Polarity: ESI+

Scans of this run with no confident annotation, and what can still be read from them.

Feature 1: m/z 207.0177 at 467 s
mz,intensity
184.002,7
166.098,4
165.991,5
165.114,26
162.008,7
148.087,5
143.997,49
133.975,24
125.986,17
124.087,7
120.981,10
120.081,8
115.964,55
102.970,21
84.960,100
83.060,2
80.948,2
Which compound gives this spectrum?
Reads as inorganic or metal-containing ion.

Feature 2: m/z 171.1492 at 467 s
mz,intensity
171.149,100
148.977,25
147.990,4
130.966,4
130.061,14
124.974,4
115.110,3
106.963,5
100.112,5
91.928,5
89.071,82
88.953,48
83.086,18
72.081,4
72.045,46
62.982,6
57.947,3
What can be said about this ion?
Likely formula C9H18N2O ([M+H]+, ion C9H19N2O+).
Peaks:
72.045: C3H6NO+ loss of C6H13N
72.081: C4H10N+ loss of C5H9NO
83.086: C6H11+ loss of C3H8N2O
89.071: C3H9N2O+ loss of C6H10
100.112: C6H14N+ loss of C3H5NO
171.149: precursor
Candidates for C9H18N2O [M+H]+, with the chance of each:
3-Cyclohexyl-1,1-dimethylurea, CN(C)C(=O)NC1CCCCC1: 0.31
1-Cyclohexyl-3-ethylurea, CCNC(=O)NC1CCCCC1: 0.04
not listed: 0.65

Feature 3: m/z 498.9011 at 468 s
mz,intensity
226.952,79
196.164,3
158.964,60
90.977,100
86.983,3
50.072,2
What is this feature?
Probably not a sample metabolite as such: salt cluster ion, C7H3O10F6Na6+.

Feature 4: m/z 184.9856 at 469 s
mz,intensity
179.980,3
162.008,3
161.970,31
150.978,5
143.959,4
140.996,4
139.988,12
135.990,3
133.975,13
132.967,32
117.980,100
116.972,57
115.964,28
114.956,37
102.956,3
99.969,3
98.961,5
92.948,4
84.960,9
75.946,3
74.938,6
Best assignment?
Reads as inorganic or metal-containing ion.

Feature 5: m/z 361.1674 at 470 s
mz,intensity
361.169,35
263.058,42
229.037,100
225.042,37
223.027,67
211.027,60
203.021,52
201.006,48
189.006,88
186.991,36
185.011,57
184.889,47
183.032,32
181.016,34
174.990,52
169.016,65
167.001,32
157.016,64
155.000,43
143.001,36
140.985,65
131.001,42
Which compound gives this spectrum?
Reads as metal adduct ion.

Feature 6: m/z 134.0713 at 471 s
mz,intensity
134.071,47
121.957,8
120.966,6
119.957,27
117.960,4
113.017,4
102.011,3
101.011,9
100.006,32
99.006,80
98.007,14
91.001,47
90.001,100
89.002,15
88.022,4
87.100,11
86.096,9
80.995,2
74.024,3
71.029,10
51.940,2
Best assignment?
Ion formula probably C7H8N3+. Possibly formed in the source. Some main peaks are unassigned, so the spectrum may be mixed.

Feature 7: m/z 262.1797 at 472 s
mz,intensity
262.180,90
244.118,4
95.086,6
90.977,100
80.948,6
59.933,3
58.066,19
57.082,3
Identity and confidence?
Ion formula probably C16H24NO2+. This scan alone may not settle the call.

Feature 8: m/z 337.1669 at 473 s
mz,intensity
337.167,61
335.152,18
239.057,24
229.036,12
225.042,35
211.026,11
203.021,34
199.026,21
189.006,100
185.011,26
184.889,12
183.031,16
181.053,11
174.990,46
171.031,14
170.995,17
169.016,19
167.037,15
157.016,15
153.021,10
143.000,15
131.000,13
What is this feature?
Reads as metal adduct ion.

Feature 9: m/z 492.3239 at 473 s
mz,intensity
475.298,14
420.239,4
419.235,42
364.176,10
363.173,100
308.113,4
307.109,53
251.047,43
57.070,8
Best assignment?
[M+NH4]+ of C28H43O4P; best candidate, uncertain: bis(2,4-ditert-butylphenyl) hydrogen phosphate, CC(C)(C)c1ccc(OP(=O)(O)Oc2ccc(C(C)(C)C)cc2C(C)(C)C)c(C(C)(C)C)c1.
Peaks:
57.070: C4H9+
251.047: C12H12O4P+
307.109: C16H20O4P+ loss of C12H27N
363.173: C20H28O4P+ loss of C8H19N
419.235: C24H36O4P+ loss of C4H11N
475.298: C28H44O4P+ loss of NH3
Candidates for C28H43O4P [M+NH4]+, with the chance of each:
bis(2,4-ditert-butylphenyl) hydrogen phosphate, CC(C)(C)c1ccc(OP(=O)(O)Oc2ccc(C(C)(C)C)cc2C(C)(C)C)c(C(C)(C)C)c1: 0.64
bis(2,6-ditert-butylphenyl) hydrogen phosphate, CC(C)(C)c1cccc(C(C)(C)C)c1OP(=O)(O)Oc1c(C(C)(C)C)cccc1C(C)(C)C: 0.04
bis(3,5-ditert-butylphenyl) hydrogen phosphate, CC(C)(C)c1cc(OP(=O)(O)Oc2cc(C(C)(C)C)cc(C(C)(C)C)c2)cc(C(C)(C)C)c1: 0.03
not listed: 0.29

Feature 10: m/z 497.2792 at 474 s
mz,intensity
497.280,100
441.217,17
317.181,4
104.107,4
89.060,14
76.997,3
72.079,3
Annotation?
Ion formula C28H43NaO4P+; adduct and structure open. Another ion of the same compound would help confirm this.

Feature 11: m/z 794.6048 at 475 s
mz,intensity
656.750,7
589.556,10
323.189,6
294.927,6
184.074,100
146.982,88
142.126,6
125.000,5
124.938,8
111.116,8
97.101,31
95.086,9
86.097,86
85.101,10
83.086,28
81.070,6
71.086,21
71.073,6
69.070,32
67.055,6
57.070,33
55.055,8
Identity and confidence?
Likely formula C46H84NO7P ([M+H]+, ion C46H85NO7P+). Class: Glycerophospholipids. This scan alone may not settle the call.
Peaks:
55.055: C4H7+
57.070: C4H9+
67.055: C5H7+
69.070: C5H9+
71.086: C5H11+
81.070: C6H9+
83.086: C6H11+
85.101: C6H13+
86.097: C5H12N+
95.086: C7H11+
97.101: C7H13+
111.116: C8H15+
125.000: C2H6O4P+
184.074: C5H15NO4P+
589.556: C39H73O3+

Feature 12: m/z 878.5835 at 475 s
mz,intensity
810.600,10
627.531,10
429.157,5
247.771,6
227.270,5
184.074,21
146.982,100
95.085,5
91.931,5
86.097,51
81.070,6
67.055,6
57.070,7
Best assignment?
Ion formula probably C47H86NNaO10P+. Another ion of the same compound would help confirm this.
Peaks:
57.070: C4H9+
67.055: C5H7+
81.070: C6H9+
86.097: C5H12N+
95.085: C7H11+
146.982: C2H5NaO4P+
627.531: C39H72NaO4+

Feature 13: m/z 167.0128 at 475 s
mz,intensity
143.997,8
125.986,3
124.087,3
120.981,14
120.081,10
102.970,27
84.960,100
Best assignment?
Reads as inorganic or metal-containing ion.

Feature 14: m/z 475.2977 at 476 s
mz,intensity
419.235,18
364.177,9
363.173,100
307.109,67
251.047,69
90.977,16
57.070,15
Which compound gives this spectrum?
Likely formula C28H43O4P ([M+H]+, ion C28H44O4P+).
Peaks:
57.070: C4H9+
251.047: C12H12O4P+
307.109: C16H20O4P+ loss of C12H24
363.173: C20H28O4P+ loss of C8H16
419.235: C24H36O4P+ loss of C4H8
Candidates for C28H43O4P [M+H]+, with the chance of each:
bis(2,4-ditert-butylphenyl) hydrogen phosphate, CC(C)(C)c1ccc(OP(=O)(O)Oc2ccc(C(C)(C)C)cc2C(C)(C)C)c(C(C)(C)C)c1: 0.30
bis(2,6-ditert-butylphenyl) hydrogen phosphate, CC(C)(C)c1cccc(C(C)(C)C)c1OP(=O)(O)Oc1c(C(C)(C)C)cccc1C(C)(C)C: 0.07
CC(C)(C)CC(C)(C)c1ccc(OP(=O)(O)Oc2ccc(C(C)(C)CC(C)(C)C)cc2)cc1: 0.04
bis(3,5-ditert-butylphenyl) hydrogen phosphate, CC(C)(C)c1cc(OP(=O)(O)Oc2cc(C(C)(C)C)cc(C(C)(C)C)c2)cc(C(C)(C)C)c1: 0.03
not listed: 0.56

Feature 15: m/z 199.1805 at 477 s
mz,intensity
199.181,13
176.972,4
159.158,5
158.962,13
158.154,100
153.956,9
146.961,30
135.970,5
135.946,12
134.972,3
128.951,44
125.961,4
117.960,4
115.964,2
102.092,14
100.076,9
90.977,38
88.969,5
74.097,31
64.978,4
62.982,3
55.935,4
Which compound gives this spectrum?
Ion formula probably C11H23N2O+.
Peaks:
74.097: C4H12N+ loss of C7H11NO
100.076: C5H10NO+ loss of C6H13N
102.092: C5H12NO+ loss of C6H11N
158.154: C9H20NO+ loss of C2H3N
199.181: precursor
